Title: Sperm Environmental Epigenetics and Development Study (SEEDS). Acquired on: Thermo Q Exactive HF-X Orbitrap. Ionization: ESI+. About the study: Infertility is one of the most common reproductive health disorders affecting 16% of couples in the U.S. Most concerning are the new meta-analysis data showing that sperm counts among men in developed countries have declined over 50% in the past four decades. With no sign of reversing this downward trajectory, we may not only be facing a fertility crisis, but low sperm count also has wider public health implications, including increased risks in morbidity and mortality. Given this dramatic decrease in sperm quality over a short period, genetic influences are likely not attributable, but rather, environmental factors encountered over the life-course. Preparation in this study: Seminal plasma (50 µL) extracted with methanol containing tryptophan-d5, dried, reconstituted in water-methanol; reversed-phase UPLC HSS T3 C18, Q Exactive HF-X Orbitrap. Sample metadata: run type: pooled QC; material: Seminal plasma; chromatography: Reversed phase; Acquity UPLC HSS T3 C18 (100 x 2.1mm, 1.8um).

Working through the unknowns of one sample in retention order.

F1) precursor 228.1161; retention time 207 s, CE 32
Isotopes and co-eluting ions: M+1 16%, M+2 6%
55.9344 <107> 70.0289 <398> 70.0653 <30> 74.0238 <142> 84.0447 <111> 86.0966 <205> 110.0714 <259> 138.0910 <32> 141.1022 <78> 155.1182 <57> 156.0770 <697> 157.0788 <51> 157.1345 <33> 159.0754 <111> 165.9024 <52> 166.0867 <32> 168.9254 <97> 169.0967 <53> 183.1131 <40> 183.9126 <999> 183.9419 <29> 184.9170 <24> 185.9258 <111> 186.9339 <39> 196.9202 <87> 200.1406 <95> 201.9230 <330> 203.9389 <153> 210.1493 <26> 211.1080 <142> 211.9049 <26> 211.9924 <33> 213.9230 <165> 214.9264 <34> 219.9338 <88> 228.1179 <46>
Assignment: Small ions: 155.1182 C8H15N2O+, 141.1022 C7H13N2O+, 110.0714 C5H8N3+, 86.0966 C5H12N+, 84.0447 C4H6NO+, 70.0289 C3H4NO+.

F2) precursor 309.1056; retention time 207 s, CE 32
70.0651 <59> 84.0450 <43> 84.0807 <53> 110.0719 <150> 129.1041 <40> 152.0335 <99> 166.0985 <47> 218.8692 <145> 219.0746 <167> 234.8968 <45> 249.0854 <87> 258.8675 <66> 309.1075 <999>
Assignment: Mass differences fit C2H4O2 to 249.0854. Small ions: 84.0807 C5H10N+, 84.0450 C4H6NO+, 70.0651 C4H8N+.

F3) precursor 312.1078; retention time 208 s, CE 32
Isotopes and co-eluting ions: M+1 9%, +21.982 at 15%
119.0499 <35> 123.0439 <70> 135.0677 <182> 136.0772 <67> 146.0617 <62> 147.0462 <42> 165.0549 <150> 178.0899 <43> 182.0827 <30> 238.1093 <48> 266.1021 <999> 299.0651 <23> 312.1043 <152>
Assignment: Mass differences fit CH2O2 to 266.1021. Fragments: 266.1021 C13H16NO5+, 165.0549 C9H9O3+. Tentatively O=C(O)CCC(NC(Cc1ccc(O)cc1)C(=O)O)C(=O)O or a related isomer (C14H17NO7, [M+H]+). Likely class: Carboxylic acids and derivatives. (p = 0.64).
Possible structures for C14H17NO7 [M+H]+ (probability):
  0.39 O=C(O)CCC(NC(Cc1ccc(O)cc1)C(=O)O)C(=O)O
  0.61 none of these

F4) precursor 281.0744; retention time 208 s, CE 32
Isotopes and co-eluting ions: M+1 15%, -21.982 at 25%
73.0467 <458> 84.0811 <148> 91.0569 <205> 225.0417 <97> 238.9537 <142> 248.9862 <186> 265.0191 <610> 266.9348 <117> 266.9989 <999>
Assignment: Likely siloxane background ion. (p = 0.95)

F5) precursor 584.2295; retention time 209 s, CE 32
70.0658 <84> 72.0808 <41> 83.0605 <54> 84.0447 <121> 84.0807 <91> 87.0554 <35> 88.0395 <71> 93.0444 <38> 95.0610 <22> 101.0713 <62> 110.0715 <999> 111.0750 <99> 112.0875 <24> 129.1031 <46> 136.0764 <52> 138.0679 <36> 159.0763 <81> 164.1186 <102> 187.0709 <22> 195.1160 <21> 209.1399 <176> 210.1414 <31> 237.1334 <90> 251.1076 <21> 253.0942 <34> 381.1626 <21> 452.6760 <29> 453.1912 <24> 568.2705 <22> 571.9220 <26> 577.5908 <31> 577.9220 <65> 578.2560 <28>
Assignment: Small ions: 164.1186 C9H14N3+, 159.0763 C6H11N2O3+, 110.0715 C5H8N3+, 101.0713 C4H9N2O+, 88.0395 C3H6NO2+, 84.0807 C5H10N+, 84.0447 C4H6NO+, 83.0605 C4H7N2+. The spectrum may be mixed.

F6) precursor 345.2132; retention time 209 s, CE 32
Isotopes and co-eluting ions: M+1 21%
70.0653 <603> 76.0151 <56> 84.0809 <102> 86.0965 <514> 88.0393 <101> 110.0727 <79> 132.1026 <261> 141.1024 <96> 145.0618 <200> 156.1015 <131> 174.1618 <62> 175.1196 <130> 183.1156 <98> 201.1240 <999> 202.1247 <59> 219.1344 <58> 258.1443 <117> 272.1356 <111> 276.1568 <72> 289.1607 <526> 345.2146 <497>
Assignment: Likely formula C15H28N4O5 ([M+H]+, ion C15H29N4O5+). A better scan would help confirm this. (p = 0.86)

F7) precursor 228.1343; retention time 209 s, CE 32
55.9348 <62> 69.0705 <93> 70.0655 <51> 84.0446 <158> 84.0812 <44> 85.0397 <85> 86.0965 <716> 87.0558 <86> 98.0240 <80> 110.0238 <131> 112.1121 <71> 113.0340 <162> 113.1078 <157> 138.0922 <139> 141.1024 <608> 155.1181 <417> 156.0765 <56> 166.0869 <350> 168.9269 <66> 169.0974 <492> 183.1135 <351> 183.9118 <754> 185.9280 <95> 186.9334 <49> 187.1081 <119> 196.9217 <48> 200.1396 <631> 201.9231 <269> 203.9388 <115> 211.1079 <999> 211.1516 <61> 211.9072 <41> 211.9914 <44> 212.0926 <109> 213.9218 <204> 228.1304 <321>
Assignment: Mass differences fit NH3 to 211.1079, CO to 200.1396, CH3NO to 183.1135. Fragment formulas: 211.1079 C10H15N2O3+, 200.1396 C9H18N3O2+, 169.0974 C8H13N2O2+, 155.1181 C8H15N2O+, 141.1024 C7H13N2O+, 86.0965 C5H12N+. Best ion formula, uncertain: C10H18N3O3+. Likely class: Carboxylic acids and derivatives. (p = 0.67) The spectrum may be mixed.
Possible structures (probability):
  0.07 Asparaginyl-Isoleucine, CCC(C)C(NC(=O)C(N)CC(N)=O)C(=O)O as [M+H-H2O]+
  0.06 CC(C)CC1NC(=O)C(CC(N)=O)NC1=O as [M+H]+
  0.05 Cordycedipeptide A, CCC(C)C1NC(=O)C(CC(N)=O)NC1=O as [M+H]+
  0.82 none of these

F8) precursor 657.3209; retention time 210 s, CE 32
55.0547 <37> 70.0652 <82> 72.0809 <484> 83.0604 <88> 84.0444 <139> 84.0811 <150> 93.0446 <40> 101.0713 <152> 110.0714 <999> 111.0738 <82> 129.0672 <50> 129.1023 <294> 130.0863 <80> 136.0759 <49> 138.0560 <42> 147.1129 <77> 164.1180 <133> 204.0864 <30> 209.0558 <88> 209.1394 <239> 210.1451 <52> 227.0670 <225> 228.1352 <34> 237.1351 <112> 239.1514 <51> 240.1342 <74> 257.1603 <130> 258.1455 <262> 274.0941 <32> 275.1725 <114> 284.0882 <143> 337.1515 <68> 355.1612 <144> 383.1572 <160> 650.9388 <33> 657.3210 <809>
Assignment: Small ions: 164.1180 C9H14N3+, 129.1023 C6H13N2O+, 110.0714 C5H8N3+, 101.0713 C4H9N2O+, 84.0811 C5H10N+, 84.0444 C4H6NO+, 83.0604 C4H7N2+, 72.0809 C4H10N+. The spectrum may be mixed.

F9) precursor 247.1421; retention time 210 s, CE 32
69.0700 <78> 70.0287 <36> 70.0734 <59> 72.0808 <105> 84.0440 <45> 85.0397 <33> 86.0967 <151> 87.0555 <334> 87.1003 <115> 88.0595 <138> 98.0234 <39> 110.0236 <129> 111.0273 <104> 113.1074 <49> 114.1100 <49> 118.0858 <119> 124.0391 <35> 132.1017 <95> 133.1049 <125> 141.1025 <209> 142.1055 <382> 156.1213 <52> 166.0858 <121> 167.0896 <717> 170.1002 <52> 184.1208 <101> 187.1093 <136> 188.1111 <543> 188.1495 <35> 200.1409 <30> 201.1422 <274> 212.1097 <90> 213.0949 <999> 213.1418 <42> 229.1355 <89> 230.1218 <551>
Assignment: Small ions: 141.1025 C7H13N2O+, 132.1017 C6H14NO2+, 118.0858 C5H12NO2+, 110.0236 C5H4NO2+, 87.0555 C3H7N2O+, 86.0967 C5H12N+, 72.0808 C4H10N+, 69.0700 C5H9+. The spectrum may be mixed.

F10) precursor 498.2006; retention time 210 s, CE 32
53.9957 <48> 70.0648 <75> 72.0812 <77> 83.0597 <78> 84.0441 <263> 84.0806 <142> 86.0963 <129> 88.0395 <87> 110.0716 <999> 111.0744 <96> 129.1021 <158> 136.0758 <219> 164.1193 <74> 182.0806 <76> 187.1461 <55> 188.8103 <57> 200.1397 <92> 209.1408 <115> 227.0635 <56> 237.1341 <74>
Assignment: Small ions: 136.0758 C8H10NO+, 129.1021 C6H13N2O+, 110.0716 C5H8N3+, 88.0395 C3H6NO2+, 86.0963 C5H12N+, 84.0806 C5H10N+, 84.0441 C4H6NO+, 72.0812 C4H10N+. The spectrum may be mixed.

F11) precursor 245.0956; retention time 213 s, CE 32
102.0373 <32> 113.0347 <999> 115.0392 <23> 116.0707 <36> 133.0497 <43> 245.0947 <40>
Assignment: Best ion formula, uncertain: C10H17N2O3S+. (p = 0.71) The spectrum may be mixed.

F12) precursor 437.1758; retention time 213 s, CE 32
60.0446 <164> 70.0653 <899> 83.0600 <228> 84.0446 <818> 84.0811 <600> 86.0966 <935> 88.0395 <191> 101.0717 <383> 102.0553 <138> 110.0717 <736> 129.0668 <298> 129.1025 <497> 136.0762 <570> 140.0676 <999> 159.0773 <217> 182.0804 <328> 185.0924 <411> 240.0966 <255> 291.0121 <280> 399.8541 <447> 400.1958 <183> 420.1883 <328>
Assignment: Small ions: 136.0762 C8H10NO+, 129.1025 C6H13N2O+, 110.0717 C5H8N3+, 86.0966 C5H12N+, 84.0811 C5H10N+, 84.0446 C4H6NO+, 83.0600 C4H7N2+, 70.0653 C4H8N+. The spectrum may be mixed.

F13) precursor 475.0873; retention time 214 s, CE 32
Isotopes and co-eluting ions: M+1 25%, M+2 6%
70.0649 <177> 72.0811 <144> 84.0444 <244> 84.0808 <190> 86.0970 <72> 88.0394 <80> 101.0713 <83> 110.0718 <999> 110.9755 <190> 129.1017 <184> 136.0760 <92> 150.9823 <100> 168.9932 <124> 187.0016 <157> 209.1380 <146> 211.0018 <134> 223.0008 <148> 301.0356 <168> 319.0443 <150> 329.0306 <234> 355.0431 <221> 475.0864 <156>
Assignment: Mass differences fit C6H10O4 to 329.0306, C12H20O10 to 150.9823. Small ions: 136.0760 C8H10NO+, 110.0718 C5H8N3+, 101.0713 C4H9N2O+, 88.0394 C3H6NO2+, 84.0808 C5H10N+, 84.0444 C4H6NO+, 72.0811 C4H10N+, 70.0649 C4H8N+.

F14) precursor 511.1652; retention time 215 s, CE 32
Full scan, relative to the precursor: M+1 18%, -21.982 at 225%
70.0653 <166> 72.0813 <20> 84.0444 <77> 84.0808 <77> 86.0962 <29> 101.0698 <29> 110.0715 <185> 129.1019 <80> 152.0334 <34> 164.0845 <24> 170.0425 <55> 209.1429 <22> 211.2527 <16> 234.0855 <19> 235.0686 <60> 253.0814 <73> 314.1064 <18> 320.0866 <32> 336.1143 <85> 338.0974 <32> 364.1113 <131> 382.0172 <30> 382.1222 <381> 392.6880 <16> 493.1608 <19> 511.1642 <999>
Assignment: Mass differences fit C5H7NO3 to 382.1222. Likely formula C19H28N4O11 ([M+Na]+, ion C19H28N4NaO11+). This ion alone may not settle the call. (p = 0.78)

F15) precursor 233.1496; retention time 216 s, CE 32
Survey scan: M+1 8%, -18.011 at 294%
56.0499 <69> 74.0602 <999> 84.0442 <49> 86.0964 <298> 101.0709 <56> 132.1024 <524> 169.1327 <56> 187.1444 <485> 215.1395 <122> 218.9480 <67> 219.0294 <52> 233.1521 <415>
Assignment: Mass differences fit H2O to 215.1395, CH2O2 to 187.1444. Fragment formulas: 132.1024 C6H14NO2+, 74.0602 C3H8NO+. Likely formula C10H20N2O4 ([M+H]+, ion C10H21N2O4+). Likely class: Carboxylic acids and derivatives. (p = 0.98).
Possible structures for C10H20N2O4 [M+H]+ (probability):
  0.30 Threonylleucine, CC(C)CC(NC(=O)C(N)C(C)O)C(=O)O
  0.10 Thr-Ile, CCC(C)C(NC(=O)C(N)C(C)O)C(=O)O
  0.60 none of these

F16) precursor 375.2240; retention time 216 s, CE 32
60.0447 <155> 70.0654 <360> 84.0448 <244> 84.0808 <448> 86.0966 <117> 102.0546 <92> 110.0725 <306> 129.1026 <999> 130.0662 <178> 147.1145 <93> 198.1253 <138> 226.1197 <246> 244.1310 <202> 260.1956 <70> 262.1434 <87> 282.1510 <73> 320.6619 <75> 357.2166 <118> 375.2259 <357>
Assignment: Peaks explained: 226.1197 C10H16N3O3+, 129.1026 C6H13N2O+, 84.0808 C5H10N+, 70.0654 C4H8N+. Likely formula C16H30N4O6 ([M+H]+, ion C16H31N4O6+). Likely class: Polypeptides. (p = 0.93) The spectrum may be mixed.
Possible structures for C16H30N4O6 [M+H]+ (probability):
  0.07 Asp-Lys-Leu, CC(C)CC(NC(=O)C(CCCCN)NC(=O)C(N)CC(=O)O)C(=O)O
  0.04 Asp-Lys-Ile, CCC(C)C(NC(=O)C(CCCCN)NC(=O)C(N)CC(=O)O)C(=O)O
  0.89 none of these
